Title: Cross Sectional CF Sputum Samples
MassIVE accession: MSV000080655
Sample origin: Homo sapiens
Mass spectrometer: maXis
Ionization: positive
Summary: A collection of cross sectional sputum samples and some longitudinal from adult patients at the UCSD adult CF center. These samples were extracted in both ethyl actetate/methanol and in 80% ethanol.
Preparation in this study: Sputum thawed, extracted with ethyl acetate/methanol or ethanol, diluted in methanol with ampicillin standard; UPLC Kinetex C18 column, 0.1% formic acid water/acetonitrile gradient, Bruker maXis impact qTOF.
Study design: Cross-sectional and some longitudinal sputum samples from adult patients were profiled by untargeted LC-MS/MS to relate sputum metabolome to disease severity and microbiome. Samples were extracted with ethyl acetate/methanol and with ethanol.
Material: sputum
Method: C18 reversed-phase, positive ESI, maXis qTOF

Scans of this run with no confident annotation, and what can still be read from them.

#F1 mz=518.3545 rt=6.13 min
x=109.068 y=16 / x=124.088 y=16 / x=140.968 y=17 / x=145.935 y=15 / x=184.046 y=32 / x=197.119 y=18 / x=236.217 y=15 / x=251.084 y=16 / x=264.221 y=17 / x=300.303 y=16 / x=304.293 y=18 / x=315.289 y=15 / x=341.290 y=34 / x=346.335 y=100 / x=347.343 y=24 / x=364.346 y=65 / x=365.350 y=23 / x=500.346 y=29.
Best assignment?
Precursor loses H2O to 500.346. Formula: undetermined. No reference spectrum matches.

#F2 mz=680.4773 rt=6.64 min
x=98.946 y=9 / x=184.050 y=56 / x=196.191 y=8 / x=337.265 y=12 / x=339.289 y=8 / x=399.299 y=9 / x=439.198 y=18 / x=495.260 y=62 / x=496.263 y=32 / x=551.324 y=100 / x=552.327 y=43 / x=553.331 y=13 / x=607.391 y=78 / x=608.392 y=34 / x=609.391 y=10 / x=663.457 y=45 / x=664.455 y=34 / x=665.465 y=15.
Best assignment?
Peaks explained: 663.457 C42H64O4P+, 607.391 C38H56O4P+, 551.324 C34H48O4P+. Best ion formula, uncertain: C42H67NO4P+.

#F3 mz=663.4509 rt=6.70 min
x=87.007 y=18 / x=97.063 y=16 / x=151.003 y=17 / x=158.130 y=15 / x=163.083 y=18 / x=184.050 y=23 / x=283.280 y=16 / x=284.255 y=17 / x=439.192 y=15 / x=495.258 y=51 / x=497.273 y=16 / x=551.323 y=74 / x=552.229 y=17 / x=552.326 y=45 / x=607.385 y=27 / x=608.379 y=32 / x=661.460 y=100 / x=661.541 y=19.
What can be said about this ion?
Best ion formula, uncertain: C42H64O4P+. This scan alone may not settle the call. Some main peaks are unassigned, so the spectrum may be mixed.

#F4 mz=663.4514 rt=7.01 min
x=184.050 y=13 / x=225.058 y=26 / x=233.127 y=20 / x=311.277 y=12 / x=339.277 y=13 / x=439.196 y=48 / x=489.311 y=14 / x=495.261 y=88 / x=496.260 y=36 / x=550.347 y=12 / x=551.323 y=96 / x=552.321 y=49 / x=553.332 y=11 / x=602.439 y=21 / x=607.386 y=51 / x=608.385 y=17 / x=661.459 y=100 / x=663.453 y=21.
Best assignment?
Precursor loses C4H8 to 607.386. Composition C42H64O4P+; not identified further. This scan alone may not settle the call. Some main peaks are unassigned, so the spectrum may be mixed.

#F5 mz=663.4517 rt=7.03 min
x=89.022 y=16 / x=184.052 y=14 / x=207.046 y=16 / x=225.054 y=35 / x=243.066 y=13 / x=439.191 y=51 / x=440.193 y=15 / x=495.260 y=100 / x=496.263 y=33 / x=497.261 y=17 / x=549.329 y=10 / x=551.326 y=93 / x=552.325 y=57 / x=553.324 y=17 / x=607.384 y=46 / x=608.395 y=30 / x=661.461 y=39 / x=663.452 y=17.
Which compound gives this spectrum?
Composition C42H64O4P+; not identified further. Some main peaks are unassigned, so the spectrum may be mixed.

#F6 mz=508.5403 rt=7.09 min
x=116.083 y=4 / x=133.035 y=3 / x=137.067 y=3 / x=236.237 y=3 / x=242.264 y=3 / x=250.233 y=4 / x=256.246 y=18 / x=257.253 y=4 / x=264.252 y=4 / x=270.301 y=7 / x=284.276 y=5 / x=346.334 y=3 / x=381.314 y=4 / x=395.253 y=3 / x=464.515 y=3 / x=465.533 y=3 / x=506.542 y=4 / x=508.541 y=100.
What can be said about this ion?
Precursor loses HNCO to 465.533. Formula: undetermined. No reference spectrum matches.

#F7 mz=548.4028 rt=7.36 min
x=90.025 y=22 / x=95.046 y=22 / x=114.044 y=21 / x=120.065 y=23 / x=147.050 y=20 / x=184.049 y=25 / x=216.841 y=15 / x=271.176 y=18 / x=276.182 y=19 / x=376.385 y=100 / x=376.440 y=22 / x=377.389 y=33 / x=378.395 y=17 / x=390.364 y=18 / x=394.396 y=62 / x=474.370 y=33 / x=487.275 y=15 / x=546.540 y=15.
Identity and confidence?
Small ions: 120.065 C4H10NO3+. Formula: undetermined. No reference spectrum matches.

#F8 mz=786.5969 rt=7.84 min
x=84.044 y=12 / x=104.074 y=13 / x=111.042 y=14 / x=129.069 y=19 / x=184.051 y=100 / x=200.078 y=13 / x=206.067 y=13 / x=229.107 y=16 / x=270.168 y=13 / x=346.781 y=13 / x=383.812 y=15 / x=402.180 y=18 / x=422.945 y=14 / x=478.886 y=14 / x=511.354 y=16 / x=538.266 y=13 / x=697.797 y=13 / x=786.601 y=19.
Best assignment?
Small ions: 129.069 C10H9+, 84.044 C4H6NO+. Formula: undetermined. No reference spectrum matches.
